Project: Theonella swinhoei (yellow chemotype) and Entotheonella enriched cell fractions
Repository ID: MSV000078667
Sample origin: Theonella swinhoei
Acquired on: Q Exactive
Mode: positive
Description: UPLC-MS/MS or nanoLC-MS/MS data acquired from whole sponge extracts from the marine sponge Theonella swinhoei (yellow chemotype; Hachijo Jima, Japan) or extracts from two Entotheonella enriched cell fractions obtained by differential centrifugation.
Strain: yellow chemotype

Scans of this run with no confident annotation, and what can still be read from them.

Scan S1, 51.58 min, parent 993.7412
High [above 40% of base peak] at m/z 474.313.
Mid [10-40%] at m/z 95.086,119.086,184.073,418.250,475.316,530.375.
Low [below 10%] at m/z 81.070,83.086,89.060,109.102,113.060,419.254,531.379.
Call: Small ions: 89.060 C4H9O2+, 83.086 C6H11+.

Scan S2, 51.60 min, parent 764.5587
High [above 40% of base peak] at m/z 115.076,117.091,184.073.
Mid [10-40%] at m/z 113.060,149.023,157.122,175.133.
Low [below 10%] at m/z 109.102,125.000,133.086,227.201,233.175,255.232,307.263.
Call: Ion C44H79NO7P+, likely [M+H]+ of C44H78NO7P; structure open. Likely class: Glycerophospholipids. (p = 0.82).
Assigned peaks: 109.102 C8H13+; 113.060 C6H9O2+; 115.076 C6H11O2+; 117.091 C6H13O2+; 125.000 C2H6O4P+; 157.122 C9H17O2+; 175.133 C9H19O3+; 184.073 C5H15NO4P+; 227.201 C14H27O2+; 233.175 C12H25O4+; 255.232 C16H31O2+; 307.263 C20H35O2+

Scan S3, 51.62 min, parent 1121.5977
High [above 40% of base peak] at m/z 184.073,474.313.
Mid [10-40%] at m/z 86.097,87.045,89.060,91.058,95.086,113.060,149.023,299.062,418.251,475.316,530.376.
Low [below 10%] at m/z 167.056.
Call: Small ions: 89.060 C4H9O2+, 87.045 C4H7O2+, 86.097 C5H12N+. Possible markers: 89.060 (polyethylene glycol unit).
